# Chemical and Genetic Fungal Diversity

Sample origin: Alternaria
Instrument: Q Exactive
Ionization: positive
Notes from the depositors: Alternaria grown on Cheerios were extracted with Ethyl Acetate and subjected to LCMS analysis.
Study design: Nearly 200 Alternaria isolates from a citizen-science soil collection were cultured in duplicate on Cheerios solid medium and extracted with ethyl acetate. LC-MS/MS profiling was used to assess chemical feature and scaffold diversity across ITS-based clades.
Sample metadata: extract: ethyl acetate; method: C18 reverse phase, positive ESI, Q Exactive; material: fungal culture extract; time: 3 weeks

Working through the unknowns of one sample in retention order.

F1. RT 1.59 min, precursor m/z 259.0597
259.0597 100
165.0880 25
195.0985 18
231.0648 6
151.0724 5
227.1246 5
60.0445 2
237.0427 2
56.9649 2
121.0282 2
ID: Composition C14H11O5+; not identified further. This scan alone may not settle the call.

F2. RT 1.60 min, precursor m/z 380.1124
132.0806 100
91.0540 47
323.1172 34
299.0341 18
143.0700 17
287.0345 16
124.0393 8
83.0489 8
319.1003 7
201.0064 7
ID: Low-mass fragments fit 143.0700 C7H11O3+, 132.0806 C9H10N+, 124.0393 C6H6NO2+, 91.0540 C7H7+, 83.0489 C5H7O+.

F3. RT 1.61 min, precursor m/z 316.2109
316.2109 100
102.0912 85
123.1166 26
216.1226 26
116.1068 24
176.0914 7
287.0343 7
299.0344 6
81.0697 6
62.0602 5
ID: [M+H]+ of C16H29NO5; a weak lead is COC(=O)CCC(=O)OCCN1C(C)(C)CC(O)CC1(C)C or something close to it.
Chance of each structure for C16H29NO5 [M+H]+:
- COC(=O)CCC(=O)OCCN1C(C)(C)CC(O)CC1(C)C: 0.17
- C=C(CC(=O)OC)OOCCN1C(C)(C)CC(O)CC1(C)C: 0.06
- COC(=O)CCC(=O)OCCN1C(C)(C)CCC(O)C1(C)C: 0.05
- COC(=O)CCC(=O)OC1CC(C)(C)N(CCO)C(C)(C)C1 (in silico): 0.03
- something else: 0.69
Fragment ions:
- m/z 62.0602 C2H8NO+
- m/z 81.0697 C6H9+
- m/z 102.0912 C5H12NO+
- m/z 116.1068 C6H14NO+
- m/z 123.1166 C9H15+
- m/z 176.0914 C7H14NO4+
- m/z 216.1226 C10H18NO4+
- m/z 316.2109 C16H30NO5+ (precursor)

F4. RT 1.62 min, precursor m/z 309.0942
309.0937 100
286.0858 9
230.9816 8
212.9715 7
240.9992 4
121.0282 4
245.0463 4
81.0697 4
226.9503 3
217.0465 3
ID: Low-mass fragments fit 81.0697 C6H9+.

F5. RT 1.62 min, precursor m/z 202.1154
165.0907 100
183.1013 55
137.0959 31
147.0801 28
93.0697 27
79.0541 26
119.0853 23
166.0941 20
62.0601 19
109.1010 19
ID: Ion C10H17O4+, likely [M+H]+ of C10H16O4; structure open. The selected precursor is its M+1 isotope peak.

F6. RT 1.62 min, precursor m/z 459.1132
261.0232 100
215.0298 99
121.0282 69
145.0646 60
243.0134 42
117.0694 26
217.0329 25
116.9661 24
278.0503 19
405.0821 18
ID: Likely calcium adduct ion: CaC14H26N3O10Na+.

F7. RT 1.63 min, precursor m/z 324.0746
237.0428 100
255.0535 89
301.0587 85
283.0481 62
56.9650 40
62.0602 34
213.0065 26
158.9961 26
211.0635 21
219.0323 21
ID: Reads as metal adduct ion.

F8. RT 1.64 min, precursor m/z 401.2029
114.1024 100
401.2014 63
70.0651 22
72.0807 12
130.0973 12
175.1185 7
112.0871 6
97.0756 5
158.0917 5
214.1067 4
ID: Tentative formulas, best first: C17H29N4O7+ (94% of fragment height); C18H33N4O2S2+ (87% of fragment height). Low-mass fragments fit 130.0973 C5H12N3O+, 114.1024 C5H12N3+, 112.0871 C5H10N3+, 97.0756 C5H9N2+, 72.0807 C4H10N+, 70.0651 C4H8N+.

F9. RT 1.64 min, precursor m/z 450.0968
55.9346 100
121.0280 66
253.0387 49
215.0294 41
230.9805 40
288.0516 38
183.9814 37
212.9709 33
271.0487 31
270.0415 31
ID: Not annotated.

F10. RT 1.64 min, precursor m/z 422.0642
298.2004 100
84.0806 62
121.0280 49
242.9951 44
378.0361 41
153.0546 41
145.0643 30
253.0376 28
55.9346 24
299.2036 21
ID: Low-mass fragments fit 153.0546 C8H9O3+, 84.0806 C5H10N+.

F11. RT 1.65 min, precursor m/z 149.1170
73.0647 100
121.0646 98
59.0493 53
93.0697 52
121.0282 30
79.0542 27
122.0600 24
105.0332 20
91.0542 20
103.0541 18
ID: Ion C7H17O3+, likely [M+H]+ of C7H16O3; structure open.

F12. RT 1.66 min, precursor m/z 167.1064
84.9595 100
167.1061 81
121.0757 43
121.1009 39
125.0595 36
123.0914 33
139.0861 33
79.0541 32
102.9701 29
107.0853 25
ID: Ion C10H15O2+, likely [M+H]+ of C10H14O2; structure open.

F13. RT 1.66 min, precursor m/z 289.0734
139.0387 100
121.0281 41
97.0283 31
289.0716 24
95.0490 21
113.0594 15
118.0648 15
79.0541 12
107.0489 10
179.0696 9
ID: Ion C12H17O6S+, likely [M+H]+ of C12H16O6S; structure open.
Fragment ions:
- m/z 79.0541 C6H7+
- m/z 95.0490 C6H7O+
- m/z 97.0283 C5H5O2+
- m/z 107.0489 C7H7O+
- m/z 113.0594 C6H9O2+
- m/z 121.0281 C7H5O2+
- m/z 139.0387 C7H7O3+
- m/z 179.0696 C10H11O3+
- m/z 289.0716 C12H17O6S+ (precursor)

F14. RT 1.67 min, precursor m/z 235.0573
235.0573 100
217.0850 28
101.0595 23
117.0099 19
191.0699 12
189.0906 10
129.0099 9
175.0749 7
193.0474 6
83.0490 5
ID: Best ion formula, uncertain: C10H12NaO5+.

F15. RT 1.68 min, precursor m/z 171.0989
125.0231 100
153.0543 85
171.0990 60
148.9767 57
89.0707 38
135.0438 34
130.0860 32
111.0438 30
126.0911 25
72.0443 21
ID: Low-mass fragments fit 130.0860 C6H12NO2+, 126.0911 C7H12NO+, 111.0438 C6H7O2+.
